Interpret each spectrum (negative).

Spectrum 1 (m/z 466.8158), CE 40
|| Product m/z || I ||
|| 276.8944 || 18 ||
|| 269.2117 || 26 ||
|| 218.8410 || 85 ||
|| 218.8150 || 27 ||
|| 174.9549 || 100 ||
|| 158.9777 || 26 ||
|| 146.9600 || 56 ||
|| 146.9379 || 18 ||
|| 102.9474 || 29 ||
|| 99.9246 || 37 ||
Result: Reads as inorganic or metal-containing ion. Elutes at 1.1 min.

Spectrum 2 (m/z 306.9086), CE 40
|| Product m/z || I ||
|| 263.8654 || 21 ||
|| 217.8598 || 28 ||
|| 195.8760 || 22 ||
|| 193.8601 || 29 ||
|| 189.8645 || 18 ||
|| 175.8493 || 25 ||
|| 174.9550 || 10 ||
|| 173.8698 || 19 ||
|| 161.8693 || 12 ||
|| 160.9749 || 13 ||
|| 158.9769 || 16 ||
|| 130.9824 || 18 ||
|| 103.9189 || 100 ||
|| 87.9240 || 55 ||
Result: Reads as inorganic or metal-containing ion. The spectrum may be mixed. Elutes at 1.1 min.

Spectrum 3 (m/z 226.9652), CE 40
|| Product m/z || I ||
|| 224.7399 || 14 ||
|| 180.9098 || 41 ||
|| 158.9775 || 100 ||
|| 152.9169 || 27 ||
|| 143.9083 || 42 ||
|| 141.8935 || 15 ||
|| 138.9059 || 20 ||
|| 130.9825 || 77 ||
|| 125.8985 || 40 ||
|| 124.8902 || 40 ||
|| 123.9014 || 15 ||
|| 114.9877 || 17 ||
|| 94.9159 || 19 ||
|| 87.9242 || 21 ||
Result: Reads as inorganic or metal-containing ion. Elutes at 1.1 min.

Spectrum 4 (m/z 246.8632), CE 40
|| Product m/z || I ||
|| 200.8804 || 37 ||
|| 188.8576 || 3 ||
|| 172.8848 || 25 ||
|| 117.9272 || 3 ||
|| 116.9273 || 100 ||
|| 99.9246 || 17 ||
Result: Reads as inorganic or metal-containing ion. The spectrum may be mixed. Elutes at 1.1 min.

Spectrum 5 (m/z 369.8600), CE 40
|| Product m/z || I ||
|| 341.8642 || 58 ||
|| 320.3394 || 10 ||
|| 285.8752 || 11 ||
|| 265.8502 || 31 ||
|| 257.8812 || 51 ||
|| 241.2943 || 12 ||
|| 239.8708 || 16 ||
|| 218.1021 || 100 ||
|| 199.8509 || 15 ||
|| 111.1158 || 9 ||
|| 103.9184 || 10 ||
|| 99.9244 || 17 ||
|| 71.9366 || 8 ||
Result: Reads as inorganic or metal-containing ion. Elutes at 1.1 min.

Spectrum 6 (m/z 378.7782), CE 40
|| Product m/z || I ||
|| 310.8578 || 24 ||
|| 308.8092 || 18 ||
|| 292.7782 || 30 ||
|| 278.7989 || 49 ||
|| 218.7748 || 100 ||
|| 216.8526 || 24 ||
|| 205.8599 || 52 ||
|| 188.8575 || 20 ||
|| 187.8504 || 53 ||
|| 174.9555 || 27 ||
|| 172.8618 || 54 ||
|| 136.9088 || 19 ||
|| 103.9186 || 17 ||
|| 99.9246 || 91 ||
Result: Reads as inorganic or metal-containing ion. Elutes at 1.1 min.

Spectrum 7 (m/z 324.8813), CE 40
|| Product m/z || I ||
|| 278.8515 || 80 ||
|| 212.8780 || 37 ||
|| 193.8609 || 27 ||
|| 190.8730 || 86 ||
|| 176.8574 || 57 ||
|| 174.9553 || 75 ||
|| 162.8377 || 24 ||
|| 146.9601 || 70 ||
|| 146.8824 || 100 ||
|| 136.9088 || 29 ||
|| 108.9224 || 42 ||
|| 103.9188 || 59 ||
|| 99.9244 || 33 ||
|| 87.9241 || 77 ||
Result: Reads as inorganic or metal-containing ion. The spectrum may be mixed. Elutes at 1.1 min.

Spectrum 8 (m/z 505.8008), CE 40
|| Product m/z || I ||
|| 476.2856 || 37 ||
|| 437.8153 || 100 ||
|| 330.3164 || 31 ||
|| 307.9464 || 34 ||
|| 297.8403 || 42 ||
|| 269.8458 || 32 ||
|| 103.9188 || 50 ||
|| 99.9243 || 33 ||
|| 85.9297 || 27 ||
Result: Reads as inorganic or metal-containing ion. Elutes at 1.1 min.

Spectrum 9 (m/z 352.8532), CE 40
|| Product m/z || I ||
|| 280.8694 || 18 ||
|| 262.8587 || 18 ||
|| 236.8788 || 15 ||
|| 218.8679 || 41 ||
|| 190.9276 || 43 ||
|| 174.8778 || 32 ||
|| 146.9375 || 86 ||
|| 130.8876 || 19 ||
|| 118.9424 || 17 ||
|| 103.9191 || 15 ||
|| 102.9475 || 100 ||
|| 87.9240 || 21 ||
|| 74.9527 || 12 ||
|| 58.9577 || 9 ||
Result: Reads as inorganic or metal-containing ion. Elutes at 1.1 min.

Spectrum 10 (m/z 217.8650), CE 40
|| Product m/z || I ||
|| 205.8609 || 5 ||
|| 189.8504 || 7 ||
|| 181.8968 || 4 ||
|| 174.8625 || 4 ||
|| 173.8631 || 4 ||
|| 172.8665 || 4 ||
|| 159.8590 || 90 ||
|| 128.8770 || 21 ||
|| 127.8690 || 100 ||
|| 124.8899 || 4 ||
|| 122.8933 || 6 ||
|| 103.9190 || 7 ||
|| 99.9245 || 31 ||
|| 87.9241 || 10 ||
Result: Reads as inorganic or metal-containing ion. Elutes at 1.1 min.

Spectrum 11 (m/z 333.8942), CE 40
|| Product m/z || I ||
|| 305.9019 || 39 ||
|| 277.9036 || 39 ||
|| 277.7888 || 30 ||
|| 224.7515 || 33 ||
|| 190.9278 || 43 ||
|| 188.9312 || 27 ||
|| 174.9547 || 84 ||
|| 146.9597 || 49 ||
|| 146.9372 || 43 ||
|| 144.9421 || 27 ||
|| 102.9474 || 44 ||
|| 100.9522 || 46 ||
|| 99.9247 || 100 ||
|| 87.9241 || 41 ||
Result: Reads as inorganic or metal-containing ion. Elutes at 1.1 min.

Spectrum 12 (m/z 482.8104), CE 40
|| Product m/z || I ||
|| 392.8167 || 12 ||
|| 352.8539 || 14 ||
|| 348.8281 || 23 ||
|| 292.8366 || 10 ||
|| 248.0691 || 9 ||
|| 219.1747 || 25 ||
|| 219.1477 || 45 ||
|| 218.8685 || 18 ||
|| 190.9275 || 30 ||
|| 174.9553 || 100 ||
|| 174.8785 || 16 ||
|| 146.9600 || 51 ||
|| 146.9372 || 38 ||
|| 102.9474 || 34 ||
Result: Reads as inorganic or metal-containing ion. Elutes at 1.1 min.

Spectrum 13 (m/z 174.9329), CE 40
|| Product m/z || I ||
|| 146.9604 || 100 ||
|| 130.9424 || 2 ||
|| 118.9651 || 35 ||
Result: Reads as inorganic or metal-containing ion. The spectrum may be mixed. Elutes at 1.1 min.

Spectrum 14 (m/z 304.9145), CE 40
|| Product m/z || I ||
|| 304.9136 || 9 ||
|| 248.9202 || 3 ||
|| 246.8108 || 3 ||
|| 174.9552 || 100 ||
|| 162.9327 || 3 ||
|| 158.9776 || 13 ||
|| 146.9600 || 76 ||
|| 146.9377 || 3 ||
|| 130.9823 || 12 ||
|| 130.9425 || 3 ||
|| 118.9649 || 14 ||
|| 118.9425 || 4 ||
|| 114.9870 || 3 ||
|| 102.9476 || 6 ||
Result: Reads as inorganic or metal-containing ion. Elutes at 1.1 min.

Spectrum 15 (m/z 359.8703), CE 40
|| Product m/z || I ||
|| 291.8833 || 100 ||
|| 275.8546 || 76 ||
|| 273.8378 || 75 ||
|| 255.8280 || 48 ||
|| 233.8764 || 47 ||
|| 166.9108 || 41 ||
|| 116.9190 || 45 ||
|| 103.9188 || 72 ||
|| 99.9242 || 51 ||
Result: Reads as inorganic or metal-containing ion. Elutes at 1.1 min.

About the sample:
Sample origin: Edwardsiella tarda
Instrument: Agilent 6470A
Preparation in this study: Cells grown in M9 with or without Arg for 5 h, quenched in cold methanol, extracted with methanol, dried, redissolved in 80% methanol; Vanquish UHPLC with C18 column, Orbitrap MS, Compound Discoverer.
Material: Bacterial cells
Treatment: control (no arginine)
Medium: M9 minimal medium
Strain: ATCC 15947
Time: 5 h
Title: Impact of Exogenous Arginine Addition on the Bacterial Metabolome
